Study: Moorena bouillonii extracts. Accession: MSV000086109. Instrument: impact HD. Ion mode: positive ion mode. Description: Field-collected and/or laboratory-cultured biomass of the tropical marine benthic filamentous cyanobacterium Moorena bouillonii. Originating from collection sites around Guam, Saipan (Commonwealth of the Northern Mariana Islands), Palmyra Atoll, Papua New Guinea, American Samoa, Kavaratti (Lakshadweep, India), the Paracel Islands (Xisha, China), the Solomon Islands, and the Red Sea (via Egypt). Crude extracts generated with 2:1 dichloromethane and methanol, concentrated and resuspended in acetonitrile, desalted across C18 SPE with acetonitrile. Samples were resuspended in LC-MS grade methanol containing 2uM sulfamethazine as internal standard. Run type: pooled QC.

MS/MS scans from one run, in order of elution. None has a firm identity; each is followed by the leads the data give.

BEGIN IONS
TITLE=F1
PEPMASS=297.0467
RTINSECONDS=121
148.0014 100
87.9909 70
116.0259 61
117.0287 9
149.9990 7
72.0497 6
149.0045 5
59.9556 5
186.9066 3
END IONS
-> Ranked ion formulas (unconfirmed): C10H9N4O7+ (score 0.31, explains 65%). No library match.

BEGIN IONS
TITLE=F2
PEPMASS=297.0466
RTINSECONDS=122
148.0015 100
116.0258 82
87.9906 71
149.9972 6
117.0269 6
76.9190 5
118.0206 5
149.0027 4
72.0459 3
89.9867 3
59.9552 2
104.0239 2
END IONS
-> Ranked ion formulas (unconfirmed): C10H9N4O7+ (score 0.15, explains 62%). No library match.

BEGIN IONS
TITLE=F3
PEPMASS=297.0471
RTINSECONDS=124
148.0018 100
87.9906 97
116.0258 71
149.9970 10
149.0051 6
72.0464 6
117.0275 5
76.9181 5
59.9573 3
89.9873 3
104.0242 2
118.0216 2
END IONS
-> Ranked ion formulas (unconfirmed): C10H9N4O7+ (score 0.52, explains 62%). If right, neutral C10H8N4O7, [M+H]+. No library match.

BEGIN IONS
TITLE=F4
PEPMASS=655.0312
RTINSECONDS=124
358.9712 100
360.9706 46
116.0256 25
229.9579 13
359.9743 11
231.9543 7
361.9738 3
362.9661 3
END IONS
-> Likely inorganic or metal-containing ion. Estimated probability 0.80.

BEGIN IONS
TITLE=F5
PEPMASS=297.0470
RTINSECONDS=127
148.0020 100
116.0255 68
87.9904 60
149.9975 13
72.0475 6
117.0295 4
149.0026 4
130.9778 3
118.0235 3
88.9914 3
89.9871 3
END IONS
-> Ranked ion formulas (unconfirmed): C10H9N4O7+ (score 0.54, explains 65%). If right, neutral C10H8N4O7, [M+H]+. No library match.

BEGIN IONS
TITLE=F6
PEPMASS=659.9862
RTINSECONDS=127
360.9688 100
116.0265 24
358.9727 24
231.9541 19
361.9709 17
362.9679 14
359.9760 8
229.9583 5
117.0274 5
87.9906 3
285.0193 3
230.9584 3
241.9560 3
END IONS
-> Likely inorganic or metal-containing ion. Estimated probability 0.80.

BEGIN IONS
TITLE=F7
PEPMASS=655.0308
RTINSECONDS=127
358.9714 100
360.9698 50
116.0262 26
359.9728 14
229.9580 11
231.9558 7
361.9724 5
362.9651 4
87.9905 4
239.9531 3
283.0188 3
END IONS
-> Likely inorganic or metal-containing ion. Estimated probability 0.80.

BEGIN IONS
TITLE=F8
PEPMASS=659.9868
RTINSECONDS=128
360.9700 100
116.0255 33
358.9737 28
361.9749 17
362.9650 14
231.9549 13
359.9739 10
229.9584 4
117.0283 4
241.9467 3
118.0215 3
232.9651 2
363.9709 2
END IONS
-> Likely inorganic or metal-containing ion. Estimated probability 0.80.

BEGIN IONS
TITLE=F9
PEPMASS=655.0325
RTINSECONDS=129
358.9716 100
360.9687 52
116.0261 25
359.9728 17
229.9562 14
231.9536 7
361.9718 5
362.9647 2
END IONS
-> Likely inorganic or metal-containing ion. Estimated probability 0.80.

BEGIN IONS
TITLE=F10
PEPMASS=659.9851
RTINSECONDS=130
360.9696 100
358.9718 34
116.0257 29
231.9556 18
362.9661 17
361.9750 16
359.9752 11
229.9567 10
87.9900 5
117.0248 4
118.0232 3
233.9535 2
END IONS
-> Likely inorganic or metal-containing ion. Estimated probability 0.80.

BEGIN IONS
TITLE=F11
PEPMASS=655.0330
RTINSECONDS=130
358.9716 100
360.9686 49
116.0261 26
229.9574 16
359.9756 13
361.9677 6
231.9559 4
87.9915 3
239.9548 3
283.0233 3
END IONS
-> Likely inorganic or metal-containing ion. Estimated probability 0.80.

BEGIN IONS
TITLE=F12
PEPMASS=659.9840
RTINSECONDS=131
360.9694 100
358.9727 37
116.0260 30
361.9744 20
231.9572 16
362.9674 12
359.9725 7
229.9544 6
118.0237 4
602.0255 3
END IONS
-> Likely inorganic or metal-containing ion. Estimated probability 0.80.

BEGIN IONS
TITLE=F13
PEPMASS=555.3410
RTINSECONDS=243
555.3407 100 C33H45F2N2O3+ precursor
516.2336 4
303.1706 4 C17H23N2O3+
320.1533 3 C17H21FN2O3+•
END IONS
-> Best ion formula, uncertain: C33H45F2N2O3+. Estimated probability 0.51.
Chance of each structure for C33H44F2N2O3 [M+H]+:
- Omaveloxolone, CC1(C)CCC2(NC(=O)C(C)(F)F)CCC3(C)C(C(=O)C=C4C5(C)C=C(C#N)C(=O)C(C)(C)C5CCC43C)C2C1 0.48
- not listed 0.52

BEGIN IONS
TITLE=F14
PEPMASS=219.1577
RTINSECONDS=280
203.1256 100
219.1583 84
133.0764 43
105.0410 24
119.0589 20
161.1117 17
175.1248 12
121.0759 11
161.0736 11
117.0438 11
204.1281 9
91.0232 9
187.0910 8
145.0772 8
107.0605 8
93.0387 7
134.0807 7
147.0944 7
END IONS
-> No formula scored well. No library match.

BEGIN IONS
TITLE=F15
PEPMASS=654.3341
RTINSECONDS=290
637.3047 100 C33H51O8P2+
581.2424 91 C29H43O8P2+
582.2441 40
525.1786 35 C25H35O8P2+
638.3105 28
393.0760 25
337.0167 13 C18H11O3P2+
526.1819 9
583.2473 9
283.2478 8
639.3146 7
394.0820 6
469.1119 6
147.0943 4
239.0284 4
338.0218 4
128.9296 3
311.2871 3
END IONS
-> Best ion formula, uncertain: C33H54NO8P2+. The call may need more than this one scan. Estimated probability 0.53.
Chance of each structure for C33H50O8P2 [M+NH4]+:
- CC(C)(C)c1ccc(OP2(=O)OCC3(CO2)COP(=O)(Oc2ccc(C(C)(C)C)cc2C(C)(C)C)OC3)c(C(C)(C)C)c1 0.25
- not listed 0.75

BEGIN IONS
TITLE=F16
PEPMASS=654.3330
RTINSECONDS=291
581.2422 100 C29H43O8P2+
637.3048 63 C33H51O8P2+
582.2440 30
638.3107 23
525.1774 23
393.0784 15
526.1818 9
337.0148 9
583.2469 6
639.3163 4
469.1131 4
147.0934 3
239.0311 3
394.0852 3
END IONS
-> Best ion formula, uncertain: C33H54NO8P2+. The call may need more than this one scan. Estimated probability 0.65.
Chance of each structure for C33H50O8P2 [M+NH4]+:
- CC(C)(C)c1ccc(OP2(=O)OCC3(CO2)COP(=O)(Oc2ccc(C(C)(C)C)cc2C(C)(C)C)OC3)c(C(C)(C)C)c1 0.34
- not listed 0.66

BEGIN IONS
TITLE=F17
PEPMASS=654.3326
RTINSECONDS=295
581.2416 100 C29H43O8P2+
637.3051 74 C33H51O8P2+
582.2448 37
525.1789 30 C25H35O8P2+
638.3096 23
393.0799 20
337.0154 14
526.1808 11
583.2470 7
639.3087 6
469.1194 5 C21H27O8P2+
394.0874 4
295.0941 2
391.1599 2
527.1843 2
END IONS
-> Best ion formula, uncertain: C33H54NO8P2+. The call may need more than this one scan. Estimated probability 0.66.
Chance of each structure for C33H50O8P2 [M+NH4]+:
- CC(C)(C)c1ccc(OP2(=O)OCC3(CO2)COP(=O)(Oc2ccc(C(C)(C)C)cc2C(C)(C)C)OC3)c(C(C)(C)C)c1 0.34
- not listed 0.66

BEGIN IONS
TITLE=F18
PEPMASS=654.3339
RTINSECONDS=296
581.2426 100 C29H43O8P2+
637.3040 57 C33H51O8P2+
582.2441 43
525.1805 30 C25H35O8P2+
638.3124 20 C33H52O8P2+•
337.0143 16
393.0790 14
526.1838 8
583.2470 8
639.3105 6
283.2537 5
652.5753 5
311.2856 4
394.0906 4
147.0943 4
469.1119 3
END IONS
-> Best ion formula, uncertain: C33H54NO8P2+. The call may need more than this one scan. Estimated probability 0.63.
Chance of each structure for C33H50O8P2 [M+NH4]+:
- CC(C)(C)c1ccc(OP2(=O)OCC3(CO2)COP(=O)(Oc2ccc(C(C)(C)C)cc2C(C)(C)C)OC3)c(C(C)(C)C)c1 0.30
- not listed 0.70

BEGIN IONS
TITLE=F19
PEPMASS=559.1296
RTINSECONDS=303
559.1286 100 C26H25ClN6NaO3S+ precursor
357.0580 9
223.0481 9 C11H8N2NaO2+
299.0518 7 C20H11OS+
225.0255 5
225.0482 5
224.0485 5
227.0243 4
556.3228 4
286.9965 4
286.0032 4
END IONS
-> Best ion formula, uncertain: C26H25ClN6NaO3S+. This scan alone may not settle the call. Estimated probability 0.70.
Chance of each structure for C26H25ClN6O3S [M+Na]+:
- N#CCCN(C1CCCC1)S(=O)(=O)c1ccc(Nc2ncc3c(n2)-c2ccc(Cl)cc2NC(=O)C3)cc1 0.08
- [C-]#[N+]CCN(C1CCCC1)S(=O)(=O)c1ccc(Nc2ncc3c(n2)-c2ccc(Cl)cc2NC(=O)C3)cc1 0.03
- not listed 0.89

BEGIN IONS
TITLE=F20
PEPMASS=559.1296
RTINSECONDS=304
559.1265 100 C26H25ClN6NaO3S+ precursor
556.3240 12
356.0617 7 C18H15ClN3OS+
357.0599 6
284.9989 5
227.0216 5
224.0455 5
225.0284 4
557.3195 4
301.0497 4
355.0605 4
179.0511 3
223.0490 3
299.0529 3
END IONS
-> Best ion formula, uncertain: C26H25ClN6NaO3S+. This scan alone may not settle the call. Estimated probability 0.69.
Chance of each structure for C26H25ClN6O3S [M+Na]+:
- N#CCCN(C1CCCC1)S(=O)(=O)c1ccc(Nc2ncc3c(n2)-c2ccc(Cl)cc2NC(=O)C3)cc1 0.08
- [C-]#[N+]CCN(C1CCCC1)S(=O)(=O)c1ccc(Nc2ncc3c(n2)-c2ccc(Cl)cc2NC(=O)C3)cc1 0.03
- not listed 0.89

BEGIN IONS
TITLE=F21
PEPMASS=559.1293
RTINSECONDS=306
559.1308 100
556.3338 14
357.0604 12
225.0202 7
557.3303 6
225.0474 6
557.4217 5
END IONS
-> Best ion formula, uncertain: C26H25ClN6NaO3S+. This scan alone may not settle the call.

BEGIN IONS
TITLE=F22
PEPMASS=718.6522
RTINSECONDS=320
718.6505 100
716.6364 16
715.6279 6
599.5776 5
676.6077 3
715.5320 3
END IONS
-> Ranked ion formulas (unconfirmed): C49H84NO2+ (score 0.65, explains 70%). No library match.

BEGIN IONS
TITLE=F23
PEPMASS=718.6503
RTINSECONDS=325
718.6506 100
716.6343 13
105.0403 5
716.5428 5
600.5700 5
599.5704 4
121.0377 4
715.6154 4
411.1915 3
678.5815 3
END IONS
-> Best ion formula, uncertain: C49H84NO2+.

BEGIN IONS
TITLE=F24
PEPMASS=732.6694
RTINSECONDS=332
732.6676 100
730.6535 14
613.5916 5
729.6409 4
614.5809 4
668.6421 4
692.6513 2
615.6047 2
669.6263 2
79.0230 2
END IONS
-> Ranked ion formulas (unconfirmed): C47H90NO2S+ (score 0.63, explains 61%). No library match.

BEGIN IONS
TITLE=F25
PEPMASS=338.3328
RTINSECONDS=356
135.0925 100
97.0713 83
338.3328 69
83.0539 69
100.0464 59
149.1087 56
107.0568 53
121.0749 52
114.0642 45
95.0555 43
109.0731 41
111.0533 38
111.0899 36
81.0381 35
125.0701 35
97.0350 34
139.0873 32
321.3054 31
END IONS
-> Precursor loses NH3 to 321.3054. No formula scored well. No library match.
